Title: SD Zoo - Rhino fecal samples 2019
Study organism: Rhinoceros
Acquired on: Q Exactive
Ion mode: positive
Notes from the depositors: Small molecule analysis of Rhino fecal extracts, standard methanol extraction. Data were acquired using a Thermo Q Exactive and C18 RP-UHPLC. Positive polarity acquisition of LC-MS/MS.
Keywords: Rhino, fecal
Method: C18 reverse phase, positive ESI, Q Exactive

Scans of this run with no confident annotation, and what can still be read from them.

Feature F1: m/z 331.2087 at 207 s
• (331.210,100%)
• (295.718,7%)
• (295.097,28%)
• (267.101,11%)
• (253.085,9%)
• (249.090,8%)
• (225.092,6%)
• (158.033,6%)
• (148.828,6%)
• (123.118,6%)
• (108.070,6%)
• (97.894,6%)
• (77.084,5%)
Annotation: The ion is C15H32NaO6+. Another ion of the same compound would help confirm this.

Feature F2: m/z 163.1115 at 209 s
• (163.112,100%) C11H15O+ (precursor)
• (145.101,15%) C11H13+
• (140.030,12%)
• (139.982,15%)
• (136.076,7%)
• (135.117,15%) C10H15+
• (135.080,7%) C9H11O+
• (131.974,11%)
• (121.101,17%) C9H13+
• (119.085,17%) C9H11+
• (116.966,10%)
• (113.963,32%)
• (107.086,20%) C8H11+
• (107.050,8%) C7H7O+
• (93.070,24%) C7H9+
• (91.054,11%) C7H7+
• (83.049,7%) C5H7O+
• (81.070,11%) C6H9+
• (79.054,13%) C6H7+
• (72.937,11%)
• (67.054,9%) C5H7+
• (55.018,6%) C3H3O+
Annotation: The ion is C11H15O+. (p = 1.00)

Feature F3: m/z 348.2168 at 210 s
• (348.217,100%) C20H30NO4+ (precursor)
• (313.108,2%)
• (295.096,13%)
• (267.103,3%)
• (249.092,2%)
• (248.165,11%) C15H22NO2+
• (231.157,3%)
• (230.154,39%) C15H20NO+
• (202.160,2%) C14H20N+
• (118.065,2%) C8H8N+
• (101.060,13%) C5H9O2+
• (83.049,6%) C5H7O+
• (59.049,2%) C3H7O+
• (55.055,11%) C4H7+
Annotation: Ion formula probably C20H30NO4+. (p = 0.89).
Ranked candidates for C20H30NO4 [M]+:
- O=C(O)CCCCCCCC=Cc1cccc[n+]1CCCCC(=O)O (in silico): 0.13
- O=C(O)CCCCCCCC=Cc1ccc[n+](CCCCC(=O)O)c1 (in silico): 0.04
- none of these: 0.83

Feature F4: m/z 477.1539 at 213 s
• (459.144,16%) C27H23O7+
• (441.133,13%) C27H21O6+
• (424.127,22%)
• (423.123,100%) C27H19O5+
• (423.066,6%)
• (413.139,10%) C26H21O5+
• (395.127,11%) C26H19O4+
• (381.113,6%) C25H17O4+
• (251.071,7%) C16H11O3+
Annotation: C27H25O8+; most likely C27H24O8 as [M+H]+. No structure assigned. (p = 0.90)

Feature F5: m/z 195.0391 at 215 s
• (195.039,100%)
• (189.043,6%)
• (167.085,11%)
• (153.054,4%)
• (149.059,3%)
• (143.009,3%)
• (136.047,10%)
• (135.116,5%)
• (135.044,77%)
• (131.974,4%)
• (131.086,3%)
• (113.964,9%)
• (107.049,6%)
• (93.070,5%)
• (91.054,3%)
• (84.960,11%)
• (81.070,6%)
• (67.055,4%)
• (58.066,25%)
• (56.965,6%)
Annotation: Unassigned.

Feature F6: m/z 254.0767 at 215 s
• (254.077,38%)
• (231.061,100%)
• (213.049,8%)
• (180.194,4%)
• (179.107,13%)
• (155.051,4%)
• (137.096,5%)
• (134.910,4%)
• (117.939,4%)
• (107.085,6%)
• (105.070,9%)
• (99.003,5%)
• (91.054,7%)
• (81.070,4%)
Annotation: By mass alone: 107.085 C8H11+, 105.070 C8H9+.

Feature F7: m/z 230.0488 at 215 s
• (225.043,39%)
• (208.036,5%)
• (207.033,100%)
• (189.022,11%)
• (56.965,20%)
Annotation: Reads as siloxane background ion. (p = 0.95)

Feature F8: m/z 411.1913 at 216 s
• (265.154,24%) C14H21N2O3+
• (248.130,6%)
• (235.144,33%) C13H19N2O2+ (piece *NCCCCNC(=O)C=Cc1ccc(O)cc1)
• (218.118,5%) C13H16NO2+ (piece *CCCCNC(=O)C=Cc1ccc(O)cc1)
• (178.057,6%)
• (177.055,100%) C10H9O3+ feruloyl acylium
• (147.044,42%) C9H7O2+ coumaroyl acylium
• (145.028,21%) C9H5O2+
• (72.081,6%) C4H10N+
Annotation: [M+H]+ of C23H26N2O5, probably COc1cc(C=CC(=O)NCCCCNC(=O)C=Cc2ccc(O)cc2)ccc1O. (p = 0.72).
Ranked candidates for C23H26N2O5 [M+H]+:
- COc1cc(C=CC(=O)NCCCCNC(=O)C=Cc2ccc(O)cc2)ccc1O: 0.72
- Coumaroyl feruloylputrescine, COc1cc(C=CC(=O)N(CCCCN)C(=O)C=Cc2ccc(O)cc2)ccc1O: 0.04
- none of these: 0.24

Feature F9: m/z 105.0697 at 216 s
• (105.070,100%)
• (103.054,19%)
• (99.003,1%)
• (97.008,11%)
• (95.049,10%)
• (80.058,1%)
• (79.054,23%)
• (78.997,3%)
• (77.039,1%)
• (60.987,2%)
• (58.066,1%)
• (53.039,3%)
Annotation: The ion is C8H9+.

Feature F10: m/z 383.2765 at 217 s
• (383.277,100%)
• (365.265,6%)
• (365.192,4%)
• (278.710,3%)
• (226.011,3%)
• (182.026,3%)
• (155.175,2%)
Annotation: Ion formula probably C20H40NaO5+. A better scan would help confirm this.

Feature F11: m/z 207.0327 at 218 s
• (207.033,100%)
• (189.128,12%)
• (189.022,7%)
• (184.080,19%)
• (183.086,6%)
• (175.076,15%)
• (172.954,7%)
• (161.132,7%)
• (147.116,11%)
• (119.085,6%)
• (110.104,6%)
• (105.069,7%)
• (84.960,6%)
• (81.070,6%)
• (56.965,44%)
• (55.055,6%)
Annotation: Reads as calcium adduct ion (CaC9H11O3+). (p = 0.52)

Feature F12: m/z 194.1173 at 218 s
• (194.117,100%) C11H16NO2+ (precursor)
• (189.043,5%)
• (135.044,72%) C8H7O2+
• (107.049,3%) C7H7O+
• (84.960,7%)
• (58.066,18%) C3H8N+
• (56.965,3%)
Annotation: The ion is C11H16NO2+. A better scan would help confirm this. (p = 0.98).
Ranked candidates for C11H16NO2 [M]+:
- (4-carboxyphenyl)methyl-trimethylazanium, C[N+](C)(C)Cc1ccc(C(=O)O)cc1: 0.30
- (3-carboxyphenyl)methyl-trimethylazanium, C[N+](C)(C)Cc1cccc(C(=O)O)c1: 0.11
- none of these: 0.59

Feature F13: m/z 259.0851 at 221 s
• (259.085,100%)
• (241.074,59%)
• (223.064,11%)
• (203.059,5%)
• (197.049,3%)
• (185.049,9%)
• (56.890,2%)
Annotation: Reads as metal adduct ion. (p = 0.90)

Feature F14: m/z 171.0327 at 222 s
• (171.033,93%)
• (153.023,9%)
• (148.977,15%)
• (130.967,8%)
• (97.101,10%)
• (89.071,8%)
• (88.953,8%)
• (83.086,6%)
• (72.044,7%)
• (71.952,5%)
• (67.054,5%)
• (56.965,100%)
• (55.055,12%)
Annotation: By mass alone: 67.054 C5H7+, 55.055 C4H7+.

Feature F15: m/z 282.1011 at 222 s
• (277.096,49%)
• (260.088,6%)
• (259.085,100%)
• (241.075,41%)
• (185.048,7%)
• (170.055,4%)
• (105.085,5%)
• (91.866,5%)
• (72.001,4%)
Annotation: Reads as metal adduct ion. (p = 0.75)

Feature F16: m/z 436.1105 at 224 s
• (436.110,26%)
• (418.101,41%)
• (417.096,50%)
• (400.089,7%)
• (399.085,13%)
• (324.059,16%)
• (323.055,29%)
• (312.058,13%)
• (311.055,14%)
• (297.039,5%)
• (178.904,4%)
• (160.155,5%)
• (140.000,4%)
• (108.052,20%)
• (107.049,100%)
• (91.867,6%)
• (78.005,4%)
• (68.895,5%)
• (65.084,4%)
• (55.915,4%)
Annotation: C24H19O8+; most likely C24H18O8 as [M+H]+. No structure assigned. The selected precursor is its M+1 isotope peak. (p = 0.72)

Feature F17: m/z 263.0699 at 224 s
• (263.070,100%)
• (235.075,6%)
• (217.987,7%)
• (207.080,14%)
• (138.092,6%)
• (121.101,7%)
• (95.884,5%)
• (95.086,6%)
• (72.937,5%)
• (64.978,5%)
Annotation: Ion formula probably C17H11O3+.

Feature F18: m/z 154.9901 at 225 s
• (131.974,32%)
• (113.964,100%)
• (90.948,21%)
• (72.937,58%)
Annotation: Reads as inorganic or metal-containing ion. (p = 0.80)

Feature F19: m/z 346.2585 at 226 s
• (346.258,18%) C18H36NO5+ (precursor)
• (329.969,6%)
• (211.133,9%)
• (173.118,14%) C9H17O3+
• (160.134,10%) C8H18NO2+
• (142.122,7%) C8H16NO+
• (139.112,9%) C9H15O+
• (125.096,8%) C8H13O+
• (60.045,100%) C2H6NO+
Annotation: Ion formula probably C18H36NO5+. A better scan would help confirm this. (p = 0.75)

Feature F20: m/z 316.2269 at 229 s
• (316.227,100%) C20H30NO2+ (precursor)
• (252.248,3%)
• (216.175,24%) C15H22N+
• (161.058,3%)
• (137.876,3%)
• (107.121,3%)
• (101.060,5%) C5H9O2+
• (52.966,2%)
Annotation: C20H30NO2+; most likely C20H29NO2 as [M+H]+. No structure assigned. (p = 0.85)

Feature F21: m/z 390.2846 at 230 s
• (354.264,8%) C20H36NO4+
• (232.133,10%)
• (142.932,7%)
• (135.113,7%)
• (104.071,100%) C4H10NO2+
• (86.060,22%) C4H8NO+
Annotation: Ion formula probably C20H40NO6+. (p = 0.65)

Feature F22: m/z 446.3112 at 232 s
• (446.312,20%) C23H44NO7+ (precursor)
• (308.191,5%)
• (302.196,11%) C15H28NO5+
• (260.186,16%) C13H26NO4+
• (230.175,13%) C12H24NO3+
• (212.165,7%) C12H22NO2+
• (160.097,100%) C7H14NO3+
• (142.086,24%) C7H12NO2+
• (136.062,9%)
• (119.863,6%)
• (112.076,7%) C6H10NO+
• (101.059,6%) C5H9O2+
• (91.869,7%)
• (91.864,8%)
• (60.045,11%) C2H6NO+
• (55.055,5%) C4H7+
Annotation: Ion formula probably C23H44NO7+. (p = 0.54).
Ranked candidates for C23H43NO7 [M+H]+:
- CCC1CCC(C)C(OC2C(C)CC(C)C(OC3OCC(C)(O)C(NC)C3O)C2O)O1: 0.33
- none of these: 0.67
